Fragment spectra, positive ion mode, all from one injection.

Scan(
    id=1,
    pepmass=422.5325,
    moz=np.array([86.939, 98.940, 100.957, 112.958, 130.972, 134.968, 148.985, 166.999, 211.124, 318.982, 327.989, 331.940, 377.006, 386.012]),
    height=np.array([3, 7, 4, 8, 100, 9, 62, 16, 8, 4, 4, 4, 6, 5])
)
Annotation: Reads as inorganic or metal-containing ion. Elutes at 1.0 min.

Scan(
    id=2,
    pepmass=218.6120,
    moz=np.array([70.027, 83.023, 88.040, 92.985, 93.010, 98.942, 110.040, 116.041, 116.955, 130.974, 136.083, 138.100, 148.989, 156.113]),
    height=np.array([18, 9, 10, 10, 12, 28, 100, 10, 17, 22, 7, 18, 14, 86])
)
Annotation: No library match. Formula: undetermined. Elutes at 1.1 min.

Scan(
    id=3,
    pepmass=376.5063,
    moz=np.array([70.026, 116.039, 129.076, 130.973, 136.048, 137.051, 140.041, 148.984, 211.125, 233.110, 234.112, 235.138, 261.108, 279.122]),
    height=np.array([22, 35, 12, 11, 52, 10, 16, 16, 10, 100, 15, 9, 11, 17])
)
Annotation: Reads as inorganic or metal-containing ion. This scan alone may not settle the call. Elutes at 1.1 min.

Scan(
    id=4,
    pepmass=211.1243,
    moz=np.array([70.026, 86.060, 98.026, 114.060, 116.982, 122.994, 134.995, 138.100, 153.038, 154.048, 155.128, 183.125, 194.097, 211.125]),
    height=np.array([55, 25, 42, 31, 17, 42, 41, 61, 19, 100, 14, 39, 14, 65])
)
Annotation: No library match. Formula: undetermined. Precursor loses NH3 to 194.097. Elutes at 1.4 min.

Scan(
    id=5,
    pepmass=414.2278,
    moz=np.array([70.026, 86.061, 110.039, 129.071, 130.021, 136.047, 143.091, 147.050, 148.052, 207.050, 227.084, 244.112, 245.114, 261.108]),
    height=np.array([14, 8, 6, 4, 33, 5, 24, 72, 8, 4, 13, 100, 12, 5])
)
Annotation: Likely magnesium adduct ion: MgC18H36N3O4S+. Elutes at 1.4 min.

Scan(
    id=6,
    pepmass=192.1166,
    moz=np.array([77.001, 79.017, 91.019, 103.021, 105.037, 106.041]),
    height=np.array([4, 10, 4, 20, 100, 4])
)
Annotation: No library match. Formula candidates: C7H18N3OS+ 0.09. Elutes at 1.5 min.

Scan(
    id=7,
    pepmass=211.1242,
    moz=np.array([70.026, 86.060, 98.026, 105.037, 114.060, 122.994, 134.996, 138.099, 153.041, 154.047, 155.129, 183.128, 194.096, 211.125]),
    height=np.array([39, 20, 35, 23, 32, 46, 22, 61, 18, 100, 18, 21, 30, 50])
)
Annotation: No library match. Formula: undetermined. Elutes at 1.5 min.

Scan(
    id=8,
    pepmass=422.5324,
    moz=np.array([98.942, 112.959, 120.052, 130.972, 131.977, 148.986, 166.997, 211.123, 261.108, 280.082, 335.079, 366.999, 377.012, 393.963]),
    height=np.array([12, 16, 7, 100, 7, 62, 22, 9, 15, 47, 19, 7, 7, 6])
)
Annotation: Reads as inorganic or metal-containing ion. This scan alone may not settle the call. Elutes at 1.6 min.

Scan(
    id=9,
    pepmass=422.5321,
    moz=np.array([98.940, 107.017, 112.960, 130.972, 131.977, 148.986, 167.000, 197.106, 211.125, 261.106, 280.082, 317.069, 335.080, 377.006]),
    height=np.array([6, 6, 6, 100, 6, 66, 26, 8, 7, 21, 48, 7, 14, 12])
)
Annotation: Reads as inorganic or metal-containing ion. This scan alone may not settle the call. Elutes at 1.6 min.

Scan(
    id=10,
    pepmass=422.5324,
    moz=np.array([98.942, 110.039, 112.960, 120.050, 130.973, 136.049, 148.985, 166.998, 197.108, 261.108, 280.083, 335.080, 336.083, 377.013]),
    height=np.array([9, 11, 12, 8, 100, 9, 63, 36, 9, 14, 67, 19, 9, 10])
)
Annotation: Reads as inorganic or metal-containing ion. This scan alone may not settle the call. Elutes at 1.7 min.

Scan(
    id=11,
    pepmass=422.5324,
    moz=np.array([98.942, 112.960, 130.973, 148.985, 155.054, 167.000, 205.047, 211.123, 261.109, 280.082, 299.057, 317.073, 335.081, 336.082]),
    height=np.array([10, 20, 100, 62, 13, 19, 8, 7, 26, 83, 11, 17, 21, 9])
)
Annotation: Reads as inorganic or metal-containing ion. This scan alone may not settle the call. Elutes at 1.7 min.

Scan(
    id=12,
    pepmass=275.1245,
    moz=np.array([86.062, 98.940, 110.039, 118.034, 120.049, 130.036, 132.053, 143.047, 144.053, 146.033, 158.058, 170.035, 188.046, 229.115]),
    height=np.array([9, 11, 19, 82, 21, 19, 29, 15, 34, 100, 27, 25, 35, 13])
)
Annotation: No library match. Formula: undetermined. Elutes at 2.0 min.

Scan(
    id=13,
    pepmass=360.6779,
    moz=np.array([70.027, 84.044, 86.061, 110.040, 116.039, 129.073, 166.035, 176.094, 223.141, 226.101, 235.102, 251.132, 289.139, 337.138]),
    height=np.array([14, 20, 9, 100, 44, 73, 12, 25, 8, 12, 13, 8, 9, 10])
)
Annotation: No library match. Formula: undetermined. Low-mass fragments fit 84.044 C4H6NO+. Elutes at 2.0 min.

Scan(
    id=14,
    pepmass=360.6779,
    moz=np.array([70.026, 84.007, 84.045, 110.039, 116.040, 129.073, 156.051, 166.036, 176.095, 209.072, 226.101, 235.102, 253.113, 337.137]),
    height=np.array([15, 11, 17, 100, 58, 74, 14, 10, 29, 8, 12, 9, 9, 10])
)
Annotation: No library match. Formula: undetermined. Low-mass fragments fit 84.045 C4H6NO+, 84.007 C3H2NO2+. Elutes at 2.0 min.

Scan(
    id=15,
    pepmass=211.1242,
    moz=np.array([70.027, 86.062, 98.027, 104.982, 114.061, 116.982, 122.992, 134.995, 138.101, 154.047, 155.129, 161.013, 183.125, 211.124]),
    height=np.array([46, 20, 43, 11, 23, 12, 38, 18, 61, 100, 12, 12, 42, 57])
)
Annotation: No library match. Formula: undetermined. Elutes at 2.1 min.

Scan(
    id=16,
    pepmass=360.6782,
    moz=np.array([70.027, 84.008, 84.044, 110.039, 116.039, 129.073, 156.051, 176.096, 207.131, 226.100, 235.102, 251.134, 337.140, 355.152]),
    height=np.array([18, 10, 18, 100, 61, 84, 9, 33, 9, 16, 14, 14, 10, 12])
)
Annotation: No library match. Formula: undetermined. Low-mass fragments fit 84.044 C4H6NO+, 84.008 C3H2NO2+. Elutes at 2.1 min.

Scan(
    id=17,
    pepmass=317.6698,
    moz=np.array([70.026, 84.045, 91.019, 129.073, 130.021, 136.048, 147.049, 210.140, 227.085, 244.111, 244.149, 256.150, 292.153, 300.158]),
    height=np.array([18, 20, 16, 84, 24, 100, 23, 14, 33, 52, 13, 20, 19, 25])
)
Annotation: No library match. Formula: undetermined. Low-mass fragments fit 84.045 C4H6NO+. Elutes at 2.2 min.

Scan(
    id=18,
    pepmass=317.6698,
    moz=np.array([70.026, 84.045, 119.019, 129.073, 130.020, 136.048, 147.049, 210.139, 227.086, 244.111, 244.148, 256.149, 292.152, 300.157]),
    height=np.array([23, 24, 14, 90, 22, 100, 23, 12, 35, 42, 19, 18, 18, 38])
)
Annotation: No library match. Formula: undetermined. Low-mass fragments fit 84.045 C4H6NO+. Elutes at 2.2 min.

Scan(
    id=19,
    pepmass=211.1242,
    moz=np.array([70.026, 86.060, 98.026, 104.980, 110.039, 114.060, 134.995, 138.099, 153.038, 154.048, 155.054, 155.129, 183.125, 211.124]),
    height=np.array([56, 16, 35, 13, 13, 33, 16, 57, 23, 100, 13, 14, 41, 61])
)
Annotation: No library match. Formula: undetermined. Elutes at 2.3 min.

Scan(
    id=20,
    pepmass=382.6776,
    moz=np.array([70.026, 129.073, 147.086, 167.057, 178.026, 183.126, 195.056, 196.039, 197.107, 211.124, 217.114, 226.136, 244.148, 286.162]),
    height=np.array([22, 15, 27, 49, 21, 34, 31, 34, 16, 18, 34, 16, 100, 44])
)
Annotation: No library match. Formula: undetermined. Low-mass fragments fit 167.057 C6H7N4O2+. Elutes at 2.3 min.

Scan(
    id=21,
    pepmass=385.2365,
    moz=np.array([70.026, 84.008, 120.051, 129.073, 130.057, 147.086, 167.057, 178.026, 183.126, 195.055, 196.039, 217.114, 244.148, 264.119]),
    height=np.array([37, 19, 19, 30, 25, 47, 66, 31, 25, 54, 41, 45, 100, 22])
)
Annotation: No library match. Formula: undetermined. Low-mass fragments fit 84.008 C3H2NO2+. Elutes at 2.4 min.

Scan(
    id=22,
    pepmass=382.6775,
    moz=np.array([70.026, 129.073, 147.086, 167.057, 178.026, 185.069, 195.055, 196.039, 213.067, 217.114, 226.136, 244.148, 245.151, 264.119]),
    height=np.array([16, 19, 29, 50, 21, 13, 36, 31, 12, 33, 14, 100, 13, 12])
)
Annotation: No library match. Formula: undetermined. Elutes at 2.4 min.

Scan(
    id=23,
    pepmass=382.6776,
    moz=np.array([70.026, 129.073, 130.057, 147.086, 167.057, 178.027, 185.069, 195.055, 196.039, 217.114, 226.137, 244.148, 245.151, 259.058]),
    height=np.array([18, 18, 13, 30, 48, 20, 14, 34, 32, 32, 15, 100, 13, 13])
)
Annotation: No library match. Formula: undetermined. Elutes at 2.4 min.

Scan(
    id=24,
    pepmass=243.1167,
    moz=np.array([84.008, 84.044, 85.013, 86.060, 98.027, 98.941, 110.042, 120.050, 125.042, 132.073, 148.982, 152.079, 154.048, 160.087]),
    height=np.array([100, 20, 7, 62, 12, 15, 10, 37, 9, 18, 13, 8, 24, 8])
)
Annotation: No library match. Formula: undetermined. Low-mass fragments fit 86.060 C4H8NO+, 84.044 C4H6NO+, 84.008 C3H2NO2+. Elutes at 2.5 min.

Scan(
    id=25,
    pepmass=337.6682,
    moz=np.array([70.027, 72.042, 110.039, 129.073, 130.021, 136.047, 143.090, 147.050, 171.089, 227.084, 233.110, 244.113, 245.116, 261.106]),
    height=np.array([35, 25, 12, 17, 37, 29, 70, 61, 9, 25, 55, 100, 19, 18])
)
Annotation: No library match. Formula: undetermined. Elutes at 2.6 min.

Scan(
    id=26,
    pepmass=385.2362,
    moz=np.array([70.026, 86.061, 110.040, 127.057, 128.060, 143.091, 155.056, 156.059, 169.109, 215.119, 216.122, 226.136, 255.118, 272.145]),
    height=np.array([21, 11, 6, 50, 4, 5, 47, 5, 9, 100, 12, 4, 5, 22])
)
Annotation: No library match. Formula: undetermined. Low-mass fragments fit 169.109 C7H13N4O+, 86.061 C4H8NO+. Elutes at 2.6 min.

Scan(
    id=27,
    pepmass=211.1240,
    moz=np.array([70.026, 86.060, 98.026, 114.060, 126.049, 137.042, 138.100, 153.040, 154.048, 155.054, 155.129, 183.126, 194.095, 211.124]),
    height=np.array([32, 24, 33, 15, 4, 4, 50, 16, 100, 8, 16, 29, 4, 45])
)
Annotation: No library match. Formula: undetermined. Elutes at 2.6 min.

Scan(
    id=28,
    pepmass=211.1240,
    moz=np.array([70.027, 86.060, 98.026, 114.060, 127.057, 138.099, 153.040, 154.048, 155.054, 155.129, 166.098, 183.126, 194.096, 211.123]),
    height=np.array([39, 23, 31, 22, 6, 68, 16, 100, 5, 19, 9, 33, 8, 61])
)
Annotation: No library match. Formula: undetermined. Elutes at 2.7 min.

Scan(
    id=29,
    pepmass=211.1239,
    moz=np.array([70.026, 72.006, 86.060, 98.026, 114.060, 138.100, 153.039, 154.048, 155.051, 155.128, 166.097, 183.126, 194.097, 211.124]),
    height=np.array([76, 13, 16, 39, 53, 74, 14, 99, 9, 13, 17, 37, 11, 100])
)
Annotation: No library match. Formula: undetermined. Precursor loses NH3 to 194.097. Elutes at 2.7 min.

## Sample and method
Species: Staphylococcus sp.
Acquired on: impact HD
Extract: SPE HLB, 100% MeOH elution
Setting: human skin isolate
Medium: TSB
Material: culture extract of skin isolate
Dataset: Human Skin Microbiome Isolates
Repository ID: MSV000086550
